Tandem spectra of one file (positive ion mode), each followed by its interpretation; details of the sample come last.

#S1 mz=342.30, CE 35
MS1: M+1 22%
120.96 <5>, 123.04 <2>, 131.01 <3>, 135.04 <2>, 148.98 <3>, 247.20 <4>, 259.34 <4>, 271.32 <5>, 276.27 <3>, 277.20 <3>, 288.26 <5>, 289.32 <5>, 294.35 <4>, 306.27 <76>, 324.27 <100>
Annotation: Best ion formula, uncertain: C20H40NO3+. This spectrum alone may not be enough to confirm it. It comes off at 67.5 min.

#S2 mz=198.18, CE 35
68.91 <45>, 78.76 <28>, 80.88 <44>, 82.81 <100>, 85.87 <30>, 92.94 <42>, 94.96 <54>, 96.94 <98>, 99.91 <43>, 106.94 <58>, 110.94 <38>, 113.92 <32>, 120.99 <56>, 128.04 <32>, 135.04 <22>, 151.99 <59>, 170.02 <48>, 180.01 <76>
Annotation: Best ion formula, uncertain: C12H24NO+. This spectrum alone may not be enough to confirm it. It comes off at 64.7 min.

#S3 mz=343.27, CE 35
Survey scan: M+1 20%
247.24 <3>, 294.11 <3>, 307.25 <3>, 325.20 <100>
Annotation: Best ion formula, uncertain: C20H39O2S+. This spectrum alone may not be enough to confirm it. It comes off at 69.5 min.

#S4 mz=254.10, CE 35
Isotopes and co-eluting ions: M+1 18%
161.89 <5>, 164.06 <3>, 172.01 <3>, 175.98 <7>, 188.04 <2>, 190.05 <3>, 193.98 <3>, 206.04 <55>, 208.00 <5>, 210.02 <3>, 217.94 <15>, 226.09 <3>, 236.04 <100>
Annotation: Best ion formula, uncertain: C12H16NO5+. This spectrum alone may not be enough to confirm it. It comes off at 67.6 min.

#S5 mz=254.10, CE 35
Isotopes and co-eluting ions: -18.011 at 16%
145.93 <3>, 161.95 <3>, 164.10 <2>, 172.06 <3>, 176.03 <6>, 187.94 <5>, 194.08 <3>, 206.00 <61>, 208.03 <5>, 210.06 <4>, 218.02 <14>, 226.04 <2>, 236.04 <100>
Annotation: Best ion formula, uncertain: C12H16NO5+. This spectrum alone may not be enough to confirm it. It comes off at 69.7 min.

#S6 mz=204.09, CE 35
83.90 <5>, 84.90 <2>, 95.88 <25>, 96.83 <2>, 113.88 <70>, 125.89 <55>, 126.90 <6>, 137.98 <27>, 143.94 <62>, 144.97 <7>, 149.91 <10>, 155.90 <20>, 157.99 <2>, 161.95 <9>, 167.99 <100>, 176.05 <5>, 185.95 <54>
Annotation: Best ion formula, uncertain: C8H14NO5+. This spectrum alone may not be enough to confirm it. It comes off at 69.8 min.

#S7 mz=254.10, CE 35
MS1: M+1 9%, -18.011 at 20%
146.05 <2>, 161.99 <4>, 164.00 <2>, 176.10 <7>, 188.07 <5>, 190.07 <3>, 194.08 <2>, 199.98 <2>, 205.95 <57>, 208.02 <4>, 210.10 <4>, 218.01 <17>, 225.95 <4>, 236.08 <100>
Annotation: Best ion formula, uncertain: C12H16NO5+. This spectrum alone may not be enough to confirm it. It comes off at 65.3 min.

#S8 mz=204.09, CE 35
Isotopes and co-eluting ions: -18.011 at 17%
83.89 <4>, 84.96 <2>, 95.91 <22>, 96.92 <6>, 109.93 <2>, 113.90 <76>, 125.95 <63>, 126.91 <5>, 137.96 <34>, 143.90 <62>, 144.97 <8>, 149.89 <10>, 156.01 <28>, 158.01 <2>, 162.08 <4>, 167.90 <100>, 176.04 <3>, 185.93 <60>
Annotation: Best ion formula, uncertain: C8H14NO5+. This spectrum alone may not be enough to confirm it. It comes off at 65.3 min.

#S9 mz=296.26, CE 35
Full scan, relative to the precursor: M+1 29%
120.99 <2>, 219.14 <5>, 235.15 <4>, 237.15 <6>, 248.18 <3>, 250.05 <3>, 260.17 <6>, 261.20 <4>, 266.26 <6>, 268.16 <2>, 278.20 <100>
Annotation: Best ion formula, uncertain: C18H34NO2+. This spectrum alone may not be enough to confirm it. It comes off at 66.3 min.

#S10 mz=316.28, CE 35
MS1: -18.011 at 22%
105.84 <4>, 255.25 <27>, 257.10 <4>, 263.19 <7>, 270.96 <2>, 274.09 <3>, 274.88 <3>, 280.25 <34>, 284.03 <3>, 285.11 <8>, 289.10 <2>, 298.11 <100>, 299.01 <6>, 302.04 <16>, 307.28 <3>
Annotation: Best ion formula, uncertain: C18H38NO3+. This spectrum alone may not be enough to confirm it. It comes off at 69.5 min.

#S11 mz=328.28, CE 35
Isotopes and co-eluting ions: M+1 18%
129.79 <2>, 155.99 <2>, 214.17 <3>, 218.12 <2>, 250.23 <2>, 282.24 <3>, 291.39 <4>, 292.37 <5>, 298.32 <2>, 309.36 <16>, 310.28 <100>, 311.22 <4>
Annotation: Best ion formula, uncertain: C19H38NO3+. This spectrum alone may not be enough to confirm it. It comes off at 69.1 min.

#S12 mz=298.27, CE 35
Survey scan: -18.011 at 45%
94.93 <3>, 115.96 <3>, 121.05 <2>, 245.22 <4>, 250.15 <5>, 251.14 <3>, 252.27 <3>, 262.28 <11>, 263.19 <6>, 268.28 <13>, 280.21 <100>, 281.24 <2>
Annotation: Best ion formula, uncertain: C18H36NO2+. This spectrum alone may not be enough to confirm it. It comes off at 64.9 min.

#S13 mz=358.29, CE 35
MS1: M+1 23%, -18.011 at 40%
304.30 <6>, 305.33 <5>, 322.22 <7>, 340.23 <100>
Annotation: Best ion formula, uncertain: C20H40NO4+. This spectrum alone may not be enough to confirm it. It comes off at 66.4 min.

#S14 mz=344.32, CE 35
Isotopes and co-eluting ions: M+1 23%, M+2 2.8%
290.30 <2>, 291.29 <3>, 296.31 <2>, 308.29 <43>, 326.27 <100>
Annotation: Best ion formula, uncertain: C20H42NO3+. This spectrum alone may not be enough to confirm it. It comes off at 69.1 min.

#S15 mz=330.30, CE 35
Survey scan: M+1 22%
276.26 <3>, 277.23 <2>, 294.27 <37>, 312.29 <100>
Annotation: Best ion formula, uncertain: C19H40NO3+. This spectrum alone may not be enough to confirm it. It comes off at 66.4 min.
Chance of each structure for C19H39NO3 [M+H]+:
  Penaresidin A, CCC(C)C(O)CCCCCCCCCCC1NC(CO)C1O 0.08
  Penaresidin B, CC(C)CC(O)CCCCCCCCCCC1NC(CO)C1O 0.03
  none of these 0.89

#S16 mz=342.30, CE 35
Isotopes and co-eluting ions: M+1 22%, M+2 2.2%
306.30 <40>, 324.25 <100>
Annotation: Best ion formula, uncertain: C20H40NO3+. This spectrum alone may not be enough to confirm it. It comes off at 65.7 min.

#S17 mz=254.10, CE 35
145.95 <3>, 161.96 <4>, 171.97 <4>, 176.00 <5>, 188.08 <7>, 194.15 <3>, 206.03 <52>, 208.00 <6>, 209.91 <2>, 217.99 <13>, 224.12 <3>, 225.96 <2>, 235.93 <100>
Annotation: Best ion formula, uncertain: C12H16NO5+. This spectrum alone may not be enough to confirm it. It comes off at 66.7 min.

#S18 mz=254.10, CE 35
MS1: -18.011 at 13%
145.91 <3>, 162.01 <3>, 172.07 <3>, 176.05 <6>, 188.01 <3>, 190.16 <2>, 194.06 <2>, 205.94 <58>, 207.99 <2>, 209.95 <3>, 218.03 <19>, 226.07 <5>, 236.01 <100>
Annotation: Best ion formula, uncertain: C12H16NO5+. This spectrum alone may not be enough to confirm it. It comes off at 64.7 min.

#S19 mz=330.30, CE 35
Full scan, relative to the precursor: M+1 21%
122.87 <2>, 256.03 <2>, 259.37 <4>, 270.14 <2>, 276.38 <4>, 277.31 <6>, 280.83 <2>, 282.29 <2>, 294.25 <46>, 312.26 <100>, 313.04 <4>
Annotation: Best ion formula, uncertain: C19H40NO3+. This spectrum alone may not be enough to confirm it. It comes off at 67.8 min.

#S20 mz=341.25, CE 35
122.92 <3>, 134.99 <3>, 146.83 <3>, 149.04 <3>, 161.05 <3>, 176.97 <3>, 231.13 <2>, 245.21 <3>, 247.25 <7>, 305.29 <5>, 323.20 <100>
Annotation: Best ion formula, uncertain: C23H33O2+. This spectrum alone may not be enough to confirm it. It comes off at 65.2 min.

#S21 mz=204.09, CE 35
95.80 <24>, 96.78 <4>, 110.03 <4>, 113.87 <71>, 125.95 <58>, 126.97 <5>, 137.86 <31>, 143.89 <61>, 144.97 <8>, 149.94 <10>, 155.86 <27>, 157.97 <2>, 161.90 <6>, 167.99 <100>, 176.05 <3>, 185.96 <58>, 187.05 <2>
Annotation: Best ion formula, uncertain: C8H14NO5+. This spectrum alone may not be enough to confirm it. It comes off at 66.1 min.

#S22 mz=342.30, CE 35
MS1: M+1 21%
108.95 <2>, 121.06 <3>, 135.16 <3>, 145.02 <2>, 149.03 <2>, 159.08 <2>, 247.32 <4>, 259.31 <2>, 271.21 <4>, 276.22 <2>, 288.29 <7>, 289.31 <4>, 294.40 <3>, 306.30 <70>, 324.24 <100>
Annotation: Best ion formula, uncertain: C20H40NO3+. This spectrum alone may not be enough to confirm it. It comes off at 66.7 min.

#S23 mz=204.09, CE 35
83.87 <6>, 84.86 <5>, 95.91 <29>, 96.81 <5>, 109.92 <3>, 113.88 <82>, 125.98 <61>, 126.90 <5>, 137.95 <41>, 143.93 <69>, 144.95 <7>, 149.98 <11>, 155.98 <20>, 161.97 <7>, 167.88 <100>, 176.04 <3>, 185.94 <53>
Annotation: Best ion formula, uncertain: C8H14NO5+. This spectrum alone may not be enough to confirm it. It comes off at 67.6 min.

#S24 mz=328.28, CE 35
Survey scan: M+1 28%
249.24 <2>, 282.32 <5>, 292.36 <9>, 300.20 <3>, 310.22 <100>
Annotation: Best ion formula, uncertain: C19H38NO3+. This spectrum alone may not be enough to confirm it. It comes off at 68.3 min.

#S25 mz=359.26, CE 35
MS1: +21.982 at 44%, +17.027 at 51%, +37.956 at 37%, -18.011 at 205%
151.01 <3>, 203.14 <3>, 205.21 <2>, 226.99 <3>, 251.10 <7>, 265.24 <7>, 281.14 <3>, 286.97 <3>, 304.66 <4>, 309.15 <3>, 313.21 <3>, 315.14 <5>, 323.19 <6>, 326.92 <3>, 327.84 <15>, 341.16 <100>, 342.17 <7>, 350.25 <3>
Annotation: Best ion formula, uncertain: C23H35O3+. This spectrum alone may not be enough to confirm it. It comes off at 69.6 min.

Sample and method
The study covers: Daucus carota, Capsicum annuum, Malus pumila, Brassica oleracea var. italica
Acquired on: LTQ-FT (Thermo Fisher Scientific)
Sample metadata: isolate: KDRI2022_SE62_KP012; organism: Allium cepa; tissue: peeled bulb
Title: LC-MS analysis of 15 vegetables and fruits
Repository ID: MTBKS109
